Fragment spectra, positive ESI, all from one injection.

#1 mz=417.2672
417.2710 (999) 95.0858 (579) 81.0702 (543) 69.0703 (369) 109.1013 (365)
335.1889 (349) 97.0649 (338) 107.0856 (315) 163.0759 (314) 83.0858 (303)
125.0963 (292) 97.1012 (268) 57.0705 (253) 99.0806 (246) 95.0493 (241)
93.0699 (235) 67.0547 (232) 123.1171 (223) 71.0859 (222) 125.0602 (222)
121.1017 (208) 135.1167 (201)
Tentative formulas, best first: C22H41O5S+, score 0.29. Fragments with one fitting formula: 109.1013 C8H13+, 107.0856 C8H11+, 95.0858 C7H11+, 81.0702 C6H9+, 69.0703 C5H9+. Observed at 246 s.

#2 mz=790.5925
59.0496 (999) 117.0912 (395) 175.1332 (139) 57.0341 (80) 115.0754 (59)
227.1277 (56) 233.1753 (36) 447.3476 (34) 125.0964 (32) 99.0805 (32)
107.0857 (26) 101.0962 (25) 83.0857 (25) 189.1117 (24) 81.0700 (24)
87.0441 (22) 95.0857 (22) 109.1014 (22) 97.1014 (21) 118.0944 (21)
Likely CC(O)COC(C)COC(C)COC(C)COC(C)COC(C)COC(C)COC(C)COC(C)COC(C)COC(C)COC(C)COC(C)CO (C39H80O14, [M+NH4]+). Likely class: Organooxygen compounds. Observed at 245 s.
Candidates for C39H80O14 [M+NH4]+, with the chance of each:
- 0.77 CC(O)COC(C)COC(C)COC(C)COC(C)COC(C)COC(C)COC(C)COC(C)COC(C)COC(C)COC(C)COC(C)CO
- 0.23 other

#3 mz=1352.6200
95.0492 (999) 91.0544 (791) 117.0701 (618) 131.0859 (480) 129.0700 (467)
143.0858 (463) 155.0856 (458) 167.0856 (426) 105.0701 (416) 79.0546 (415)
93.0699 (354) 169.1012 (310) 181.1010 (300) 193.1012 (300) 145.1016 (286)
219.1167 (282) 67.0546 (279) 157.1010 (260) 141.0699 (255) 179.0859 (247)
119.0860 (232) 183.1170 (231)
Fragments with one fitting formula: 143.0858 C11H11+, 131.0859 C10H11+, 129.0700 C10H9+, 117.0701 C9H9+, 91.0544 C7H7+. Observed at 239 s.

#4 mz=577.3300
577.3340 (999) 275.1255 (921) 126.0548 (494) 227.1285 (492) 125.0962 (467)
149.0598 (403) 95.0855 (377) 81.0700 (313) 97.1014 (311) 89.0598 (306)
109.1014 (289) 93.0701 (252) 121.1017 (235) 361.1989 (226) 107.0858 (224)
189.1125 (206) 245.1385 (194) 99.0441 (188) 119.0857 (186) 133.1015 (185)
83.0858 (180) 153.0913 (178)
Fragments with one fitting formula: 109.1014 C8H13+, 97.1014 C7H13+, 95.0855 C7H11+, 89.0598 C4H9O2+, 81.0700 C6H9+. Observed at 242 s.

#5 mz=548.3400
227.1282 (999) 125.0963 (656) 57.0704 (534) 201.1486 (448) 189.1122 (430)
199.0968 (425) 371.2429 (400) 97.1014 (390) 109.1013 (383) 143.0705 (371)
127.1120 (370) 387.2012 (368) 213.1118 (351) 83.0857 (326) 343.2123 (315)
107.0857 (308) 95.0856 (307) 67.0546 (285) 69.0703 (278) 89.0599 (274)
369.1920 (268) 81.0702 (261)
Best ion formula, uncertain: C27H50NO10+. Observed at 246 s.

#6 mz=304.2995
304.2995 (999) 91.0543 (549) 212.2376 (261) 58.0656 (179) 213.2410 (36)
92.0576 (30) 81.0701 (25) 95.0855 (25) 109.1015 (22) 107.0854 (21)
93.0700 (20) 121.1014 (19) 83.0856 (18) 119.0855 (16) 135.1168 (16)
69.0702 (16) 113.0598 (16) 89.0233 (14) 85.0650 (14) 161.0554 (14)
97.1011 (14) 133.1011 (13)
Tentatively Benzododecinium, CCCCCCCCCCCC[N+](C)(C)Cc1ccccc1 or a related isomer (C21H38N, [M]+). Likely class: Benzene and substituted derivatives. Observed at 242 s.
Candidates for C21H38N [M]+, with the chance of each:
- 0.52 Benzododecinium, CCCCCCCCCCCC[N+](C)(C)Cc1ccccc1
- 0.48 other

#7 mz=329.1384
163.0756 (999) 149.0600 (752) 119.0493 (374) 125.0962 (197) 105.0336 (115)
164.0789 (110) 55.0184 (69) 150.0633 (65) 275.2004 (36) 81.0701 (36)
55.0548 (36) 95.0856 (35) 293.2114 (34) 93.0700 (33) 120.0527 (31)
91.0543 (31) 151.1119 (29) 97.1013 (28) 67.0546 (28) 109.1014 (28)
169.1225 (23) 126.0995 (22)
Tentatively 2-(2-benzoyloxyethoxy)ethyl 4-methylbenzoate, Cc1ccc(C(=O)OCCOCCOC(=O)c2ccccc2)cc1 (C19H20O5, [M+H]+). Likely class: Benzene and substituted derivatives. Observed at 240 s.
Candidates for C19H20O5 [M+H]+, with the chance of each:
- 0.60 2-(2-benzoyloxyethoxy)ethyl 4-methylbenzoate, Cc1ccc(C(=O)OCCOCCOC(=O)c2ccccc2)cc1
- 0.40 other

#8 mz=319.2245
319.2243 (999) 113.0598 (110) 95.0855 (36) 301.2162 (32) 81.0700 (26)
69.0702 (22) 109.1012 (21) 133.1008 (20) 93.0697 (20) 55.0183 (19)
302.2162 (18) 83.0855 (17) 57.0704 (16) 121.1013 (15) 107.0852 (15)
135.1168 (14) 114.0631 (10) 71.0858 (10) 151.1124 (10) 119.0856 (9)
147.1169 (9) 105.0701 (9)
Tentative formulas, best first: C18H32NaO3+, score 0.23; C15H31N2O5+, score 0.15. Fragments with one fitting formula: 133.1008 C10H13+, 109.1012 C8H13+, 95.0855 C7H11+, 81.0700 C6H9+, 69.0702 C5H9+. Observed at 245 s.

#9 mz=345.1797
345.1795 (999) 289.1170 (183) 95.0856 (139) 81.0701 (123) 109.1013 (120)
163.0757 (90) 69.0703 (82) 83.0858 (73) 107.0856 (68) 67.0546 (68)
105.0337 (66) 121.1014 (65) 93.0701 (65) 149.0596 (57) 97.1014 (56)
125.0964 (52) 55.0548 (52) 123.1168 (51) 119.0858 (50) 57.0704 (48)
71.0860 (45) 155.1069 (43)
Tentative formulas, best first: C19H25N2O4+, score 0.19. Losses from the precursor: C4H8 to 289.1170. Fragments with one fitting formula: 109.1013 C8H13+, 95.0856 C7H11+, 83.0858 C6H11+, 81.0701 C6H9+, 69.0703 C5H9+. Observed at 243 s.

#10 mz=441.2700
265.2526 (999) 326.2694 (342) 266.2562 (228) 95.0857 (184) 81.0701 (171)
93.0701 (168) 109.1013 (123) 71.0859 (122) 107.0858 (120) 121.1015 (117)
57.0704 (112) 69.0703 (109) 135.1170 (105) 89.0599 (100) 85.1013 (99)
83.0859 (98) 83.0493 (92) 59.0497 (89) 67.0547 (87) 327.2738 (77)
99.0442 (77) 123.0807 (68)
Best ion formula, uncertain: C20H41O10+. Another ion of the same compound would help confirm this. Observed at 238 s.

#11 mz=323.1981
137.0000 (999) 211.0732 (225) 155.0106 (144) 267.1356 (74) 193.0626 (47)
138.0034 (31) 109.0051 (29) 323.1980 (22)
Likely butyl 3-dibutoxyphosphorylpropanoate, CCCCOC(=O)CCP(=O)(OCCCC)OCCCC (C15H31O5P, [M+H]+). Likely class: Organic phosphonic acids and derivatives. Observed at 243 s.
Candidates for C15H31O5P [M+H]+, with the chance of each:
- 0.73 butyl 3-dibutoxyphosphorylpropanoate, CCCCOC(=O)CCP(=O)(OCCCC)OCCCC
- 0.27 other

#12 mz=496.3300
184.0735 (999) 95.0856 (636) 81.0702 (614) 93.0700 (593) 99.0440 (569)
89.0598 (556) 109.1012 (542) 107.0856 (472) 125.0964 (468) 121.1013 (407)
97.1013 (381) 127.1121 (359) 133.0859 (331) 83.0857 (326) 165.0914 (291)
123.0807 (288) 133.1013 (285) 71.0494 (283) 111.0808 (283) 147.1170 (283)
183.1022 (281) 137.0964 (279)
Tentative formulas, best first: C24H50NO7S+, score 0.15. Fragments with one fitting formula: 109.1012 C8H13+, 95.0856 C7H11+, 93.0700 C7H9+, 89.0598 C4H9O2+, 81.0702 C6H9+. Observed at 239 s.

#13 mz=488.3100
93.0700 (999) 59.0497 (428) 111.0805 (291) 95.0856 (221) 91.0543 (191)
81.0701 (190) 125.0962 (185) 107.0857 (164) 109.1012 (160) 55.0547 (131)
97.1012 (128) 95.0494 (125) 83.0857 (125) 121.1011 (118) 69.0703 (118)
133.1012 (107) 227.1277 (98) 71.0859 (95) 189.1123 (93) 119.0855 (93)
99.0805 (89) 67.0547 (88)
Fragments with one fitting formula: 95.0856 C7H11+, 93.0700 C7H9+, 91.0543 C7H7+, 81.0701 C6H9+, 59.0497 C3H7O+. Observed at 244 s.

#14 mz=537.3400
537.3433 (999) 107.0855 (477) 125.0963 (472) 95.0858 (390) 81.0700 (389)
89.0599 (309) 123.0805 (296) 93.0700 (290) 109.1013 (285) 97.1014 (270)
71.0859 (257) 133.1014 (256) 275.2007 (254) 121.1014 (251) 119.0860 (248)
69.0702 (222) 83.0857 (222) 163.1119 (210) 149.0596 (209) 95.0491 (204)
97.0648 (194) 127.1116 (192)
Best ion formula, uncertain: C30H49O8+. A better scan would help confirm this. Observed at 246 s.

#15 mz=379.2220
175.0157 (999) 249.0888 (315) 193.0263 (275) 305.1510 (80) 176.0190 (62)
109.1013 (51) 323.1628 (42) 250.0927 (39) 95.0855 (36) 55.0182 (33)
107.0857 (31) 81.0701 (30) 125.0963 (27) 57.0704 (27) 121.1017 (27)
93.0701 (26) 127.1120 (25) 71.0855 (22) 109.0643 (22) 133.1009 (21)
Fragments with one fitting formula: 109.1013 C8H13+. Observed at 239 s.

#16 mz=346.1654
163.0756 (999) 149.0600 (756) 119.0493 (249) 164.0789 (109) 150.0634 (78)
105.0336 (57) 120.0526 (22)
Tentatively 2-(2-benzoyloxyethoxy)ethyl 4-methylbenzoate, Cc1ccc(C(=O)OCCOCCOC(=O)c2ccccc2)cc1 or a related isomer (C19H20O5, [M+NH4]+). Likely class: Benzene and substituted derivatives. Observed at 240 s.
Candidates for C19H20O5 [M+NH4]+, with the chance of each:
- 0.39 2-(2-benzoyloxyethoxy)ethyl 4-methylbenzoate, Cc1ccc(C(=O)OCCOCCOC(=O)c2ccccc2)cc1
- 0.04 Cc1cccc(C(=O)OCCOCCOC(=O)c2ccccc2)c1 (in silico)
- 0.57 other

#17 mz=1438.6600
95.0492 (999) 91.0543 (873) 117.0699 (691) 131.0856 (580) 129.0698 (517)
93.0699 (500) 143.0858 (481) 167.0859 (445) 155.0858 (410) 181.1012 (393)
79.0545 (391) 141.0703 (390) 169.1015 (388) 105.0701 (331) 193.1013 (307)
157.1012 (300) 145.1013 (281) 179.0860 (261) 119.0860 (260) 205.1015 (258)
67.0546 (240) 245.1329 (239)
Fragments with one fitting formula: 131.0856 C10H11+, 129.0698 C10H9+, 117.0699 C9H9+, 93.0699 C7H9+, 91.0543 C7H7+. Observed at 243 s.

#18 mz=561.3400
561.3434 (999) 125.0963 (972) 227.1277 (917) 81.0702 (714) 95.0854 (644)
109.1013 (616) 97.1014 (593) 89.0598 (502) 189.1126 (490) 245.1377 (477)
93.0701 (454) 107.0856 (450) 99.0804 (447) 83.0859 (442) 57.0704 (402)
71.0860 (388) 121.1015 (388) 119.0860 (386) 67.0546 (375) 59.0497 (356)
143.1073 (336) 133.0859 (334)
C30H50NaO8+; most likely C30H50O8 as [M+Na]+. No structure assigned. A better scan would help confirm this. Observed at 239 s.

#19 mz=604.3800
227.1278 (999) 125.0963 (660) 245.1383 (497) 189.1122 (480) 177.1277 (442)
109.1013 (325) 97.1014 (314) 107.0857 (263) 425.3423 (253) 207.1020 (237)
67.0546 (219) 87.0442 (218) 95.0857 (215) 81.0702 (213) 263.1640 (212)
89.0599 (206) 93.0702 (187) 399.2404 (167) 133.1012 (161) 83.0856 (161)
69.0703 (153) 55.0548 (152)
Tentative formulas, best first: C32H55NNaO8+, score 0.11. Fragments with one fitting formula: 125.0963 C8H13O+, 109.1013 C8H13+, 107.0857 C8H11+, 97.1014 C7H13+, 67.0546 C5H7+. Observed at 240 s.

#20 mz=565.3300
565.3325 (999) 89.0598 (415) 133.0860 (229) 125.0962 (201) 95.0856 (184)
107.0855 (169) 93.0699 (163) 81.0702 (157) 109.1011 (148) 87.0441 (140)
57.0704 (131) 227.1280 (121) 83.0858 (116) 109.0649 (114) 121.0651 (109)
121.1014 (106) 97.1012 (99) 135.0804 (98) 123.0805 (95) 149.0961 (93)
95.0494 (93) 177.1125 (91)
Tentative formulas, best first: C31H50O7P+, score 0.38. Fragments with one fitting formula: 107.0855 C8H11+, 95.0856 C7H11+, 93.0699 C7H9+, 89.0598 C4H9O2+, 81.0702 C6H9+. Observed at 243 s.

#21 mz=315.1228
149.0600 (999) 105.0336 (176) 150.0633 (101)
Likely Diethylene glycol dibenzoate, O=C(OCCOCCOC(=O)c1ccccc1)c1ccccc1 (C18H18O5, [M+H]+). Observed at 241 s.
Candidates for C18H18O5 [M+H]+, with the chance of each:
- 0.84 Diethylene glycol dibenzoate, O=C(OCCOCCOC(=O)c1ccccc1)c1ccccc1
- 0.16 other

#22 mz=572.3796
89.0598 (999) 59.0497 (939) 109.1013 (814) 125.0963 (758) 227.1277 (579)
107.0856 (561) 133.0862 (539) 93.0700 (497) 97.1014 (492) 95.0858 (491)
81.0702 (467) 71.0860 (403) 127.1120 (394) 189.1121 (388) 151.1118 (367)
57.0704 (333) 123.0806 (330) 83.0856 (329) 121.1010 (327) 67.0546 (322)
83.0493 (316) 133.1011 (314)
Tentative formulas, best first: C30H54NO9+, score 0.68. Fragments with one fitting formula: 133.0862 C6H13O3+, 109.1013 C8H13+, 107.0856 C8H11+, 89.0598 C4H9O2+, 59.0497 C3H7O+. Observed at 246 s.

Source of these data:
Organism: Homo sapiens
Acquired on: Q Exactive
Sample: material: arm skin swab; time: day 5; method: C18 reverse phase, positive ESI, Q Exactive; extract: ethanol-water (9:1)
Accession: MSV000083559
